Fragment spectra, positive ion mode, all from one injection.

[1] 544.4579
strong (>30%): 263.1633 [C16H23O3+]
medium (5-30%): 95.0844 101.0774 109.0637 121.1034 127.1141 149.1315 188.8392 193.0771 199.0892 215.0523 228.0832 264.1660 273.0460 355.2845 [C21H39O4+] 360.1469 383.3146 [C23H43O4+] 396.1869
-> Best ion formula, uncertain: C31H62NO6+. RT = 9.5 min

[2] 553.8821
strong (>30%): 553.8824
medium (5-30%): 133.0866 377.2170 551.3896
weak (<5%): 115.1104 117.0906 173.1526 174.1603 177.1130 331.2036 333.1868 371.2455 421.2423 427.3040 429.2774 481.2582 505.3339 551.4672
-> Fragments with one fitting formula: 174.1603 C8H20N3O+, 133.0866 C6H13O3+. Possible markers: 133.0866 (polyethylene glycol unit). RT = 8.2 min

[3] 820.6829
strong (>30%): 283.2641 [C18H35O2+]
medium (5-30%): 255.2327 [C16H31O2+] 284.2665 311.2949 [C20H39O2+]
weak (<5%): 117.0918 [C6H13O2+] 158.9670 173.1244 173.1551 235.1714 285.2666 312.2976 565.4165 817.6009 820.6827 [C46H94NO10+ (precursor)]
-> Tentatively CCCCCCCCCCCCCCCC(=O)OCCOCCOCCOCCOCCOCCOCCOC(=O)CCCCCCCCCCCCCCC or a related isomer (C46H90O10, [M+NH4]+). RT = 9.8 min.
Chance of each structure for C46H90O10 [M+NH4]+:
CCCCCCCCCCCCCCCC(=O)OCCOCCOCCOCCOCCOCCOCCOC(=O)CCCCCCCCCCCCCCC, p=0.52
not listed, p=0.48

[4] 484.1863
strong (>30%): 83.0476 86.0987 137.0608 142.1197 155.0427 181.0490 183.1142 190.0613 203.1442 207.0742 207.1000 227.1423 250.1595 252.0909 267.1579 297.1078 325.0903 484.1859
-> Fragments with one fitting formula: 137.0608 C8H9O2+. RT = 2.6 min

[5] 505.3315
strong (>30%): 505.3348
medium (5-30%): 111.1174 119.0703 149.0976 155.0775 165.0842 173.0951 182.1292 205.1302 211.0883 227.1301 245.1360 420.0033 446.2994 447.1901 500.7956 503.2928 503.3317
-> Fragments with one fitting formula: 119.0703 C5H11O3+, 111.1174 C8H15+. RT = 4.4 min

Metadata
Sample origin: Homo sapiens
Mass spectrometer: maXis
Sample: time: lab visit; side: Left; method: reverse phase C18, ESI positive, maXis Impact HD; material: hand skin swab; clinical group: transplant recipients, chronic illness; extract: methanol 100%; treatment: immunosuppressant therapy after organ transplant
Data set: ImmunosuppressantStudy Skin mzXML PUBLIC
